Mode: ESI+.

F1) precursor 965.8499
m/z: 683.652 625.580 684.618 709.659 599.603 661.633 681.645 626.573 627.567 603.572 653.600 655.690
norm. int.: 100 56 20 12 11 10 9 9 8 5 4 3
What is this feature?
Composition C61H114NaO6+; not identified further. This scan alone may not settle the call. RT 30.0 min.

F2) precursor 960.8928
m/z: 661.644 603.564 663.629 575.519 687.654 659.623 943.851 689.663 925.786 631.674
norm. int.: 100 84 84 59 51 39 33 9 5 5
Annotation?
Composition C61H118NO6+; not identified further. RT 30.1 min.

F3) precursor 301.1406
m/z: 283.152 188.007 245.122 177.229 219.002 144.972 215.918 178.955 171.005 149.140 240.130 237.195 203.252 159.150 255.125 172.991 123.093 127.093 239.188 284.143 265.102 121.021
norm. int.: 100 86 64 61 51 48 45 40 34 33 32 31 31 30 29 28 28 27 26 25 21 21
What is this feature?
Tentative composition C16H22NaO4+. RT 30.2 min.

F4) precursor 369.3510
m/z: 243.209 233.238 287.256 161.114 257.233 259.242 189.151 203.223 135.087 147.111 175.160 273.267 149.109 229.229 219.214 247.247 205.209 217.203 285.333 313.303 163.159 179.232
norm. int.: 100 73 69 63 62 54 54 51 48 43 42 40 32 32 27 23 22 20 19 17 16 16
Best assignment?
Tentative composition C27H45+. Some main peaks are unassigned, so the spectrum may be mixed. RT 30.3 min.

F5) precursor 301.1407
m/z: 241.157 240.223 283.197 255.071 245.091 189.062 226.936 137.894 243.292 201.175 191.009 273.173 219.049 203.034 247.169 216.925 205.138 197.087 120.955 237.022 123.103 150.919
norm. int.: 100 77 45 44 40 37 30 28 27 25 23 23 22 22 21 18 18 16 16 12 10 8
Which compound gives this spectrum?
Tentative composition C16H22NaO4+. RT 30.4 min.

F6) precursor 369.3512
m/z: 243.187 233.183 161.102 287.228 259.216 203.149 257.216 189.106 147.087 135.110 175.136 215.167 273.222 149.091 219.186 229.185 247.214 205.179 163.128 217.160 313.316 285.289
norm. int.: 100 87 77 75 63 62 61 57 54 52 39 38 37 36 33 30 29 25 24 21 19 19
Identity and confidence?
Tentative composition C27H45+. This scan alone may not settle the call. Some main peaks are unassigned, so the spectrum may be mixed. RT 30.4 min.

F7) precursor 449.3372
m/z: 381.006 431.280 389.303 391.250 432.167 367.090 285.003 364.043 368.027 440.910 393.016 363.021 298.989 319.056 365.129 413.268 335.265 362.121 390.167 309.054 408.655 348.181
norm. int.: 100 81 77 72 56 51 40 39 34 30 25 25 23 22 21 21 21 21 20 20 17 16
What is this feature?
Tentative composition C26H45N2O4+. This scan alone may not settle the call. Some main peaks are unassigned, so the spectrum may be mixed. RT 30.5 min.

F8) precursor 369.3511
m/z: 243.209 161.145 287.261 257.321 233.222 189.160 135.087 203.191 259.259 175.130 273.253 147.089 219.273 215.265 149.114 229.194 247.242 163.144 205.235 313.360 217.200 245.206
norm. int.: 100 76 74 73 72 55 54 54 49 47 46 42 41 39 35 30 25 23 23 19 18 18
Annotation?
Tentative composition C27H45+. This scan alone may not settle the call. Some main peaks are unassigned, so the spectrum may be mixed. RT 30.6 min.

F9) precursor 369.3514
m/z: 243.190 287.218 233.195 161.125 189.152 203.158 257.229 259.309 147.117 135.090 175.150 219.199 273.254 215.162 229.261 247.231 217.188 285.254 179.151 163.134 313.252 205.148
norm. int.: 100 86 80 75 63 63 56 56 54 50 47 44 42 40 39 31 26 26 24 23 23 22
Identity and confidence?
Composition C27H45+; not identified further. This scan alone may not settle the call. Some main peaks are unassigned, so the spectrum may be mixed. RT 30.7 min.

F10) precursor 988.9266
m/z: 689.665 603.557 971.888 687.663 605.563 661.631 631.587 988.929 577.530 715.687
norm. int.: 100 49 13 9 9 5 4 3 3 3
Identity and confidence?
Tentative composition C63H122NO6+. Confidence 0.68. RT 30.8 min.
Peak assignments: 988.929: C63H122NO6+ precursor | 687.663: C46H87O3+ | 603.557: C36H75O6+

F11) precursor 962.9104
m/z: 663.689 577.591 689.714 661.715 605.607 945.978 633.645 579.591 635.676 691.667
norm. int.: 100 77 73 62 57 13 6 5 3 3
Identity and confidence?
Tentative composition C61H120NO6+. Confidence 0.80. RT 30.8 min.
Peak assignments: 689.714: C47H93O2+ | 577.591: C39H77O2+

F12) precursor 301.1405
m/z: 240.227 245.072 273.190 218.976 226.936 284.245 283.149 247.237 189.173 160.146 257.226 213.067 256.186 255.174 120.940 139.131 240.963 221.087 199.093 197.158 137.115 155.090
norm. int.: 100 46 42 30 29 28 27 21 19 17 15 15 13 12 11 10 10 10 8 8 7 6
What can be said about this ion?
Tentative composition C16H22NaO4+. Some main peaks are unassigned, so the spectrum may be mixed. RT 30.9 min.

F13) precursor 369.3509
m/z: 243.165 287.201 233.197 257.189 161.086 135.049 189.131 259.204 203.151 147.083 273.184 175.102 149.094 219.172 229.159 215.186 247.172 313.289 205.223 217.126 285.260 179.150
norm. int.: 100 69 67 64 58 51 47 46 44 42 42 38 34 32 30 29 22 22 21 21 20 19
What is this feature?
Composition C27H45+; not identified further. This scan alone may not settle the call. Some main peaks are unassigned, so the spectrum may be mixed. RT 31.0 min.

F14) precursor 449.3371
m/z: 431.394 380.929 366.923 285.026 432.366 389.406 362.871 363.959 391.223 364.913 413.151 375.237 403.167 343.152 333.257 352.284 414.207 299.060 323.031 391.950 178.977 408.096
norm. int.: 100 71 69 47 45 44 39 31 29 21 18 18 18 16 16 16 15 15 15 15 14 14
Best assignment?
Tentative composition C26H45N2O4+. This scan alone may not settle the call. Some main peaks are unassigned, so the spectrum may be mixed. RT 31.0 min.

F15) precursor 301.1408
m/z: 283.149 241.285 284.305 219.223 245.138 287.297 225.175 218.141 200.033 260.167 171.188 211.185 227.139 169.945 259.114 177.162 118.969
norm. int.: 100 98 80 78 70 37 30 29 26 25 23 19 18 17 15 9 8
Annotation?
Tentative composition C16H22NaO4+. This scan alone may not settle the call. RT 31.1 min.

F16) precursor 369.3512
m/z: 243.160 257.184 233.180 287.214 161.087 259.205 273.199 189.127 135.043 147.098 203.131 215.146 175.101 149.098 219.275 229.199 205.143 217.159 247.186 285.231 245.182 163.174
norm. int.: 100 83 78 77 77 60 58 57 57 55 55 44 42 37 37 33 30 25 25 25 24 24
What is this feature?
Composition C27H45+; not identified further. This scan alone may not settle the call. Some main peaks are unassigned, so the spectrum may be mixed. RT 31.1 min.

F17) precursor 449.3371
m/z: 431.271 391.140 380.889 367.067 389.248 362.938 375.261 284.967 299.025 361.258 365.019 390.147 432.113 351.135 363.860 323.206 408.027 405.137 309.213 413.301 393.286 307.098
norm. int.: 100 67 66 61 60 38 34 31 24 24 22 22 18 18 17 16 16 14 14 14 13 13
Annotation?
Tentative composition C26H45N2O4+. This scan alone may not settle the call. Some main peaks are unassigned, so the spectrum may be mixed. RT 31.2 min.

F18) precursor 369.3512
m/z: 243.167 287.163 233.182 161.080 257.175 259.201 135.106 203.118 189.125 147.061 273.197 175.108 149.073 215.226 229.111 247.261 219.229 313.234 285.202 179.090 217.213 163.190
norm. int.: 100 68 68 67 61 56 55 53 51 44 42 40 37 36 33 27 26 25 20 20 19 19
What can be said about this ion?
Composition C27H45+; not identified further. This scan alone may not settle the call. Some main peaks are unassigned, so the spectrum may be mixed. RT 31.3 min.

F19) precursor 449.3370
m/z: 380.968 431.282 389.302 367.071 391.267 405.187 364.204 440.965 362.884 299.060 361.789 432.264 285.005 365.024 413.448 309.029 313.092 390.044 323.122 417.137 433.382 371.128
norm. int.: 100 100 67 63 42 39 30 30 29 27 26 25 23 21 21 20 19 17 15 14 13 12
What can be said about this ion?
Tentative composition C26H45N2O4+. This scan alone may not settle the call. Some main peaks are unassigned, so the spectrum may be mixed. RT 31.3 min.

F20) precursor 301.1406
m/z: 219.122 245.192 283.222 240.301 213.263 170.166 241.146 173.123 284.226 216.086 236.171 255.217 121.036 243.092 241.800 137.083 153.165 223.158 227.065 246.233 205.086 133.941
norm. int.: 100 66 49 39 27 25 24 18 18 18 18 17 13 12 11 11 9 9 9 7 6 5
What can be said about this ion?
Tentative composition C16H22NaO4+. This scan alone may not settle the call. RT 31.4 min.

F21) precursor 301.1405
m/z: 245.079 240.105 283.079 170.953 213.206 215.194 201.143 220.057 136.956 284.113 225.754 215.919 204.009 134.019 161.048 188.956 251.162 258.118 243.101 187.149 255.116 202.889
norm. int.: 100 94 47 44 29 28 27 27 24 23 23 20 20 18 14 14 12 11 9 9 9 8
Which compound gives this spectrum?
Tentative composition C16H22NaO4+. RT 31.6 min.

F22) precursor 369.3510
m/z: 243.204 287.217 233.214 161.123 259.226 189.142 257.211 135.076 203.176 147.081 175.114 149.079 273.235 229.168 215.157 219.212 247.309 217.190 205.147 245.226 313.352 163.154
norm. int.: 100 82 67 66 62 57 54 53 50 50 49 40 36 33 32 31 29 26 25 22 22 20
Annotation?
Composition C27H45+; not identified further. This scan alone may not settle the call. Some main peaks are unassigned, so the spectrum may be mixed. RT 31.6 min.

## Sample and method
Organism or sample type: Homo sapiens
Acquired on: LTQ Velos ETD
Run details: method: LC-MS/MS lipidomics, positive mode; clinical group: undiagnosed disease network participant (proband or relative); material: blood plasma
Title: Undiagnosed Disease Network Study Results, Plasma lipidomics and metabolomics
